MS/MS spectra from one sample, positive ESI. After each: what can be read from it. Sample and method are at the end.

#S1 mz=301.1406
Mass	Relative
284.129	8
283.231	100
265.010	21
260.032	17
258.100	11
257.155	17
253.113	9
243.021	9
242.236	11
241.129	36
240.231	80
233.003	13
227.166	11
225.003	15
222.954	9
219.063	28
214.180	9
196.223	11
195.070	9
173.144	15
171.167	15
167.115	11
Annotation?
Composition C16H22NaO4+; not identified further. This ion alone may not settle the call. Some main peaks are unassigned, so the spectrum may be mixed. Elutes at 21.3 min.

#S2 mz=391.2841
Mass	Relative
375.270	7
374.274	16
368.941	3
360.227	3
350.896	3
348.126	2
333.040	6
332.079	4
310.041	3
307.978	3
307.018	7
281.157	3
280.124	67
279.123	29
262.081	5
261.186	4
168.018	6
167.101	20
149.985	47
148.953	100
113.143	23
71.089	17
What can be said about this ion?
Tentative composition C24H39O4+. Some main peaks are unassigned, so the spectrum may be mixed. Elutes at 20.7 min.

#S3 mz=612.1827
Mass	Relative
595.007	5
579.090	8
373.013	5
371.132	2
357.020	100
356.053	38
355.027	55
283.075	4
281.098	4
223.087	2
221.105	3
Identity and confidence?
Reads as siloxane background ion. A better scan would help confirm this. Estimated probability 0.93. Elutes at 20.5 min.

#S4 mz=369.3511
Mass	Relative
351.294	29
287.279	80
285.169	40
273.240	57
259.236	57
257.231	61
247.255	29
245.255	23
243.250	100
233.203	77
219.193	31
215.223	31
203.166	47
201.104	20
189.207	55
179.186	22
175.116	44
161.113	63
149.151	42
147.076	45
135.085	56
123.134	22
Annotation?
Composition C27H45+; not identified further. A better scan would help confirm this. Some main peaks are unassigned, so the spectrum may be mixed. Elutes at 20.3 min.

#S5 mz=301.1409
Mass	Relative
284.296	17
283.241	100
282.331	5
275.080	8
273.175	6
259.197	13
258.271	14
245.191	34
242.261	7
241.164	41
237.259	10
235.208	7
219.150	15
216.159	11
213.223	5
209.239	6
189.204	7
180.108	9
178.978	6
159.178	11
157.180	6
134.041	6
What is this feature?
Composition C16H22NaO4+; not identified further. This ion alone may not settle the call. Some main peaks are unassigned, so the spectrum may be mixed. Elutes at 20.9 min.

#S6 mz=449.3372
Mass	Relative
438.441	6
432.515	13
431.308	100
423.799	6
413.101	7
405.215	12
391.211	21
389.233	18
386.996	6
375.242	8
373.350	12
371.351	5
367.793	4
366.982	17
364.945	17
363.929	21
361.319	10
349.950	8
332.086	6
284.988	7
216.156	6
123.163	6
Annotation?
Tentative composition C26H45N2O4+. A better scan would help confirm this. Some main peaks are unassigned, so the spectrum may be mixed. Elutes at 20.7 min.

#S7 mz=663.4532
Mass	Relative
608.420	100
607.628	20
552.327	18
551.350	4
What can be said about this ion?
Composition C42H64O4P+; not identified further. A better scan would help confirm this. Elutes at 21.3 min.

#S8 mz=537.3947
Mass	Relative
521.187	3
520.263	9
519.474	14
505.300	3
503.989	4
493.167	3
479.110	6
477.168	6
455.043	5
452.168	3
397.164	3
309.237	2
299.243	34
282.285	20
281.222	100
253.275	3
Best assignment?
Tentative composition C35H53O4+. A better scan would help confirm this. Elutes at 21.4 min.

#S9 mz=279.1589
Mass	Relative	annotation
262.181	3
149.023	100	C8H5O3+
128.954	2
Annotation?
Likely formula C16H22O4 ([M+H]+, ion C16H23O4+). Class: Benzene and substituted derivatives. Estimated probability 0.98. Elutes at 21.4 min.
Ranked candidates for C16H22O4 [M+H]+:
Dibutyl phthalate, CCCCOC(=O)c1ccccc1C(=O)OCCCC (30%)
Diisobutyl phthalate, CC(C)COC(=O)c1ccccc1C(=O)OCC(C)C (11%)
MEHP, CCCCC(CC)COC(=O)c1ccccc1C(=O)O (7%)
Octyl hydrogen phthalate, CCCCCCCCOC(=O)c1ccccc1C(=O)O (5%)
not listed (47%)

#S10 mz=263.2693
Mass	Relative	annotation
204.940	2
180.979	4
132.138	100	C7H18NO+
104.992	56
What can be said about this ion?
Tentative composition C14H35N2O2+. A better scan would help confirm this. Estimated probability 0.73. Elutes at 20.6 min.

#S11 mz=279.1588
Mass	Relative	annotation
262.179	2
220.969	2
149.023	100	C8H5O3+
128.954	2
Annotation?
Likely formula C16H22O4 ([M+H]+, ion C16H23O4+). Class: Benzene and substituted derivatives. A better scan would help confirm this. Estimated probability 0.89. Elutes at 20.9 min.
Ranked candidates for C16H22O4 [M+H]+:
Dibutyl phthalate, CCCCOC(=O)c1ccccc1C(=O)OCCCC (30%)
Diisobutyl phthalate, CC(C)COC(=O)c1ccccc1C(=O)OCC(C)C (6%)
Octyl hydrogen phthalate, CCCCCCCCOC(=O)c1ccccc1C(=O)O (4%)
not listed (60%)

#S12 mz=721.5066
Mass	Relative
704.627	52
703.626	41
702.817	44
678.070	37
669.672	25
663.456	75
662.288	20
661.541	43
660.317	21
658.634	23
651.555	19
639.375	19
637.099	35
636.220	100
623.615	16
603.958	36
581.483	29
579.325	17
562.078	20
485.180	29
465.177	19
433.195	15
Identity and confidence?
Tentative composition C38H73O12+. A better scan would help confirm this. Elutes at 21.5 min.

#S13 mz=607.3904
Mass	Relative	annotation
607.391	3	C38H56O4P+ (precursor)
551.328	27	C34H48O4P+ loss of C4H8
495.266	100	C30H40O4P+
439.203	23	C26H32O4P+
Best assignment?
Likely formula C38H55O4P ([M+H]+, ion C38H56O4P+). Class: Organic phosphoric acids and derivatives. Estimated probability 0.88. Elutes at 21.2 min.
Ranked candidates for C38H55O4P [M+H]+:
CC(C)(C)c1ccc(OP(=O)(Oc2ccc(C(C)(C)C)cc2C(C)(C)C)Oc2ccc(C(C)(C)C)cc2C(C)(C)C)cc1 (in silico) (16%)
(2-tert-butylphenyl) bis(2,4-ditert-butylphenyl) phosphate, CC(C)(C)c1ccc(OP(=O)(Oc2ccccc2C(C)(C)C)Oc2ccc(C(C)(C)C)cc2C(C)(C)C)c(C(C)(C)C)c1 (4%)
not listed (80%)

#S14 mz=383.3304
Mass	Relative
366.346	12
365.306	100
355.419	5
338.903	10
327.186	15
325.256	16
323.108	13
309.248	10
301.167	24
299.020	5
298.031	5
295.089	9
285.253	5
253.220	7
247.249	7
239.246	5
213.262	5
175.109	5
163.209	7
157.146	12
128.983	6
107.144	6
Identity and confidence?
Tentative composition C27H43O+. A better scan would help confirm this. Some main peaks are unassigned, so the spectrum may be mixed. Elutes at 20.5 min.

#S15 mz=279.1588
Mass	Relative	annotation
262.180	3
220.970	3
149.023	100	C8H5O3+
Best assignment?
Likely formula C16H22O4 ([M+H]+, ion C16H23O4+). Class: Benzene and substituted derivatives. Estimated probability 0.98. Elutes at 20.4 min.
Ranked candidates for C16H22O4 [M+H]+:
Dibutyl phthalate, CCCCOC(=O)c1ccccc1C(=O)OCCCC (30%)
Diisobutyl phthalate, CC(C)COC(=O)c1ccccc1C(=O)OCC(C)C (11%)
MEHP, CCCCC(CC)COC(=O)c1ccccc1C(=O)O (7%)
Octyl hydrogen phthalate, CCCCCCCCOC(=O)c1ccccc1C(=O)O (5%)
not listed (47%)

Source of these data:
Instrument: LTQ Velos ETD
Study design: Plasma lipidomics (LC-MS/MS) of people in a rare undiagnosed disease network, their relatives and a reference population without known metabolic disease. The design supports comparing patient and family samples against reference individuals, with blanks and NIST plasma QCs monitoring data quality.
Method: LC-MS/MS lipidomics positive mode
Run type: blank
Title: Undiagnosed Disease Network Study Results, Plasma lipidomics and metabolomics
